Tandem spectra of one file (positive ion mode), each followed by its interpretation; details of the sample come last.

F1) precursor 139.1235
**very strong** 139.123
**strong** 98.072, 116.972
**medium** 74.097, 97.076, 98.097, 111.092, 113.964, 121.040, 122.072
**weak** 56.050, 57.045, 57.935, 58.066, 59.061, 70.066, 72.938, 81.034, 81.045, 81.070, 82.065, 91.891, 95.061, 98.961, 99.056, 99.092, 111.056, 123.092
Best ion formula, uncertain: C8H15N2+. This scan alone may not settle the call. Observed at 6.9 min.

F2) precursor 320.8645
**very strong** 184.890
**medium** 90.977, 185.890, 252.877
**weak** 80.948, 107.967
Likely inorganic or metal-containing ion. Confidence 0.80. Observed at 6.9 min.

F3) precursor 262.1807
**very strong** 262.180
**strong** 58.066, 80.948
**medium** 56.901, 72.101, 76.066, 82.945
The ion is C16H24NO2+. This scan alone may not settle the call. Observed at 6.9 min.

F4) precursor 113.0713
**very strong** 113.071 [C5H9N2O+ (precursor)]
**strong** 69.045 [C3H5N2+ (C2H4O lost)], 70.066 [C4H8N+ (HNCO lost)], 72.081, 95.061 [C5H7N2+ (H2O lost)], 96.081
**medium** 56.050 [C3H6N+ (C2H3NO lost)], 58.066 [C3H8N+ (C2HNO lost)], 71.061 [C3H7N2+ (C2H2O lost)], 85.076 [C4H9N2+ (CO lost)], 86.060 [C4H8NO+ (HCN lost)], 97.076
**weak** 54.034, 59.061 [C2H7N2+ (C3H2O lost)], 67.055, 68.050 [C4H6N+ (CH3NO lost)], 71.069, 72.045 [C3H6NO+ (C2H3N lost)], 73.076, 79.055, 81.058, 83.061 [C4H7N2+ (CH2O lost)], 84.045, 89.002, 96.045 [C5H6NO+ (NH3 lost)], 96.859, 97.084
Likely formula C5H8N2O ([M+H]+, ion C5H9N2O+). Confidence 0.83. Observed at 7.0 min.
Structure candidates for C5H8N2O [M+H]+, most likely first: OCCn1ccnc1 (23%); something else (77%)

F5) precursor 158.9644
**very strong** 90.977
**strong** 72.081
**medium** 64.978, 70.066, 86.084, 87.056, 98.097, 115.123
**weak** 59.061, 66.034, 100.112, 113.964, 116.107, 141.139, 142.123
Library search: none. No confident formula. Observed at 7.0 min.

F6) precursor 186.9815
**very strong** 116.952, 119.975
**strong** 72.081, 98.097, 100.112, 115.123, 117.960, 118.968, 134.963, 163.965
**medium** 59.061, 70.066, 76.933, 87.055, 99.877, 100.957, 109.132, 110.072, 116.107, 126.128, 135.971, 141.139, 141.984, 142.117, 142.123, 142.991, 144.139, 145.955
Likely inorganic or metal-containing ion. Confidence 0.80. Observed at 7.0 min.

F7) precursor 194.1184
**very strong** 135.044 [C8H7O2+ (C3H9N lost)], 135.117 [C10H15+ (CHNO2 lost)], 194.118 [C11H16NO2+ (precursor)]
**strong** 58.066 [C3H8N+], 89.060
**medium** 60.045 [C2H6NO+], 85.076, 93.070 [C7H9+], 107.086 [C8H11+ (C3H5NO2 lost)], 110.072, 111.092, 112.087, 113.083, 133.087, 136.087, 136.121, 137.083, 152.144, 153.114, 154.109, 155.093
**weak** 71.061, 109.076, 123.067, 124.087, 151.098, 161.082, 178.109
Best ion formula, uncertain: C11H16NO2+. This scan alone may not settle the call. Confidence 0.77. Observed at 7.1 min.
Structure candidates, most likely first: (3-carboxyphenyl)methyl-trimethylazanium, C[N+](C)(C)Cc1cccc(C(=O)O)c1 as [M]+ (24%); (4-carboxyphenyl)methyl-trimethylazanium, C[N+](C)(C)Cc1ccc(C(=O)O)cc1 as [M]+ (13%); 1,3-Benzodioxolylbutanamine, CCC(N)Cc1ccc2c(c1)OCO2 as [M+H]+ (5%); something else (58%)

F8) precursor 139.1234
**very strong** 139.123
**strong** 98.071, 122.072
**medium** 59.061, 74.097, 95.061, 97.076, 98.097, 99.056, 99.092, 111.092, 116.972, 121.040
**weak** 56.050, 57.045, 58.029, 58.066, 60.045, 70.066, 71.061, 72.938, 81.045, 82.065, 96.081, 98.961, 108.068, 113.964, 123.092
Best ion formula, uncertain: C8H15N2+. The call may need more than this one scan. Observed at 7.1 min.

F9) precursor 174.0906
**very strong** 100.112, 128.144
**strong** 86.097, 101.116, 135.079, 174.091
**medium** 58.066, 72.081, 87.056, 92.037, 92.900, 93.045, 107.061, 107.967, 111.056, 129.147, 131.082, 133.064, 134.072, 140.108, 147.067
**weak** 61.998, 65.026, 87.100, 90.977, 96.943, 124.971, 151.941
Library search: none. No confident formula. Small ions: 134.072 C7H8N3+, 107.061 C6H7N2+, 100.112 C6H14N+, 86.097 C5H12N+, 72.081 C4H10N+, 58.066 C3H8N+. Commonly read as 86.097 (leucine or isoleucine immonium), though other structures fit. Observed at 7.1 min.

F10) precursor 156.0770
**very strong** 110.072 [C5H8N3+ histidine immonium]
**strong** 113.108, 114.092
**medium** 58.066 [C3H8N+ (C3H2N2O2 lost)], 69.045 [C3H5N2+ (C3H5NO2 lost)], 70.066 [C4H8N+ (C2H2N2O2 lost)], 72.081 [C4H10N+ (C2N2O2 lost)], 97.076 [C5H9N2+ (CHNO2 lost)], 111.075, 112.087 [C5H10N3+ (CO2 lost)], 114.067 [C4H8N3O+ (C2H2O lost)], 114.103
**weak** 86.097, 87.055, 96.081, 97.065, 98.071, 98.097, 111.092, 114.128, 138.103
Likely histidine, NC(Cc1c[nH]cn1)C(=O)O (C6H9N3O2, [M+H]+). Likely class: Carboxylic acids and derivatives. Confidence 0.84. Observed at 7.1 min.
Structure candidates for C6H9N3O2 [M+H]+, most likely first: histidine, NC(Cc1c[nH]cn1)C(=O)O (84%); something else (16%)

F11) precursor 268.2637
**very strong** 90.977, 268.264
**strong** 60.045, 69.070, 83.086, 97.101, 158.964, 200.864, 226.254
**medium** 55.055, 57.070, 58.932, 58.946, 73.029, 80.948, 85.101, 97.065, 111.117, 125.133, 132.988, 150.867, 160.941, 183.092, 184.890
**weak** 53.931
Best ion formula, uncertain: C17H34NO+. Observed at 7.2 min.

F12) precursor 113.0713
**very strong** 113.071 [C5H9N2O+ (precursor)]
**strong** 69.045 [C3H5N2+ (C2H4O lost)], 70.066 [C4H8N+ (HNCO lost)], 71.061 [C3H7N2+ (C2H2O lost)], 95.061 [C5H7N2+ (H2O lost)], 96.081
**medium** 54.034 [C3H4N+ (C2H5NO lost)], 56.050 [C3H6N+ (C2H3NO lost)], 58.066 [C3H8N+ (C2HNO lost)], 59.061 [C2H7N2+ (C3H2O lost)], 68.050 [C4H6N+ (CH3NO lost)], 72.081, 83.061 [C4H7N2+ (CH2O lost)], 85.076 [C4H9N2+ (CO lost)], 97.076
**weak** 55.055, 71.069, 72.045 [C3H6NO+ (C2H3N lost)], 73.076, 74.097, 79.054, 81.045 [C4H5N2+ (CH4O lost)], 82.011, 84.081, 86.060 [C4H8NO+ (HCN lost)], 86.097, 96.044, 97.084
Likely formula C5H8N2O ([M+H]+, ion C5H9N2O+). Confidence 0.82. Observed at 7.2 min.
Structure candidates for C5H8N2O [M+H]+, most likely first: OCCn1ccnc1 (23%); something else (77%)

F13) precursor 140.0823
**very strong** 98.071 [C4H8N3+ (C2H2O lost)]
**strong** 70.066 [C4H8N+ (C2H2N2O lost)], 95.061 [C5H7N2+ (CH3NO lost)], 98.097, 99.092, 116.972, 122.072 [C6H8N3+ (H2O lost)], 140.082 [C6H10N3O+ (precursor)]
**medium** 56.050 [C3H6N+ (C3H4N2O lost)], 57.045 [C2H5N2+ (C4H5NO lost)], 58.029 [C2H4NO+ (C4H6N2 lost)], 58.066 [C3H8N+ (C3H2N2O lost)], 59.061 [C2H7N2+ (C4H3NO lost)], 71.061 [C3H7N2+ (C3H3NO lost)], 72.081 [C4H10N+ (C2N2O lost)], 74.097, 81.045 [C4H5N2+ (C2H5NO lost)], 82.065 [C5H8N+ (CH2N2O lost)], 96.081, 97.076 [C5H9N2+ (HNCO lost)], 99.055 [C4H7N2O+ (C2H3N lost)], 99.075, 100.051 [C3H6N3O+ (C3H4 lost)], 100.087, 111.092, 113.964, 123.092, 124.112
Likely formula C6H9N3O ([M+H]+, ion C6H10N3O+). Confidence 0.83. Observed at 7.2 min.

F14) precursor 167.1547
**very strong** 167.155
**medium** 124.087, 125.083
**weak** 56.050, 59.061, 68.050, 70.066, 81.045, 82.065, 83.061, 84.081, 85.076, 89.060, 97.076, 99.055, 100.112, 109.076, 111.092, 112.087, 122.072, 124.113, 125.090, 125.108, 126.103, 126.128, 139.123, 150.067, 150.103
Best ion formula, uncertain: C10H19N2+. May be an in-source fragment. Observed at 7.3 min.

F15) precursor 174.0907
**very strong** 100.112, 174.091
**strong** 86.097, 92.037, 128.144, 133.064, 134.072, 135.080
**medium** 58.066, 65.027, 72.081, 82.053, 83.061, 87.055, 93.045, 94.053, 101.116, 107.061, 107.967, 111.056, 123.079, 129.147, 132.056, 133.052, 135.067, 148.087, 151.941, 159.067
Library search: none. No confident formula. Small ions: 159.067 C8H7N4+, 135.067 C6H7N4+, 134.072 C7H8N3+, 132.056 C7H6N3+, 107.061 C6H7N2+, 100.112 C6H14N+, 86.097 C5H12N+, 72.081 C4H10N+, 58.066 C3H8N+. Commonly read as 86.097 (leucine or isoleucine immonium), though other structures fit. Observed at 7.3 min.

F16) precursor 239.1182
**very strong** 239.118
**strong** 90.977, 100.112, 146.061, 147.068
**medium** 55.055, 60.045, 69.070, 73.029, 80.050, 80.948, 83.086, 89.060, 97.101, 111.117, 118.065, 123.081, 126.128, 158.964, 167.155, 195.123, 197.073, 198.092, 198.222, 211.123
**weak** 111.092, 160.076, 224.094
Best ion formula, uncertain: C15H15N2O+. This scan alone may not settle the call. Observed at 7.3 min.

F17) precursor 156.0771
**very strong** 110.072 [C5H8N3+ (CH2O2 lost)]
**strong** 69.045 [C3H5N2+ (C3H5NO2 lost)], 114.103
**medium** 72.081 [C4H10N+ (C2N2O2 lost)], 97.076 [C5H9N2+ (CHNO2 lost)], 111.075, 111.092, 112.087 [C5H10N3+ (CO2 lost)], 113.108, 114.092
**weak** 56.050, 58.066, 70.066, 87.056, 98.072, 98.097, 114.067, 138.103, 139.123, 156.081
[M+H]+ of C6H9N3O2; best candidate, uncertain: histidine, NC(Cc1c[nH]cn1)C(=O)O. Confidence 0.63. Observed at 7.3 min.
Structure candidates for C6H9N3O2 [M+H]+, most likely first: histidine, NC(Cc1c[nH]cn1)C(=O)O (63%); something else (37%)

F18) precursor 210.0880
**very strong** 168.077 [C7H10N3O2+ (C2H2O lost)]
**strong** 90.977, 139.123, 150.067 [C7H8N3O+ (C2H4O2 lost)]
**medium** 64.016, 70.066 [C4H8N+], 97.076 [C5H9N2+], 110.072 [C5H8N3+], 111.092 [C6H11N2+ (C3HNO3 lost)], 122.072 [C6H8N3+ (C3H4O3 lost)], 124.087 [C6H10N3+ (C3H2O3 lost)], 136.087 [C7H10N3+ (C2H2O3 lost)], 138.103 [C7H12N3+ (C2O3 lost)], 163.098, 164.082 [C8H10N3O+ (CH2O2 lost)], 165.114, 167.155, 169.081
**weak** 56.050, 59.061, 87.044, 109.076, 111.056, 112.087, 151.070, 166.134, 168.158, 169.074
The ion is C9H12N3O3+. This scan alone may not settle the call. Confidence 0.93. Observed at 7.3 min.

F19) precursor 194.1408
**very strong** 135.117
**strong** 58.066 [C3H8N+], 89.060, 110.072 [C5H8N3+ (C4H8N2 lost)], 111.092 [C6H11N2+ (C3H5N3 lost)], 112.087 [C5H10N3+ (C4H6N2 lost)], 113.082 [C4H9N4+ (C5H7N lost)], 135.044, 136.087 [C7H10N3+ (C2H6N2 lost)], 137.083 [C6H9N4+ (C3H7N lost)], 151.098 [C7H11N4+ (C2H5N lost)], 153.114 [C7H13N4+ (C2H3N lost)], 154.109 [C6H12N5+ (C3H4 lost)], 155.093, 178.109 [C8H12N5+ (CH4 lost)], 179.093, 194.141 [C9H16N5+ (precursor)]
**medium** 70.065 [C4H8N+], 71.061 [C3H7N2+], 85.076 [C4H9N2+], 93.070, 122.072 [C6H8N3+ (C3H8N2 lost)], 123.067 [C5H7N4+ (C4H9N lost)], 133.086, 136.121, 149.083 [C7H9N4+ (C2H7N lost)], 152.119 [C8H14N3+ (CH2N2 lost)], 177.114
Best ion formula, uncertain: C9H16N5+. Confidence 0.57. Observed at 7.3 min.

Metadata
Mass spectrometer: Q Exactive
Study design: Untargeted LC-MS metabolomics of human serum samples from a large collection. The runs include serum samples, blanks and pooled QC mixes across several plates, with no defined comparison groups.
Run type: blank
Data set: U19 T1000 Serum Untargeted Metabolomics
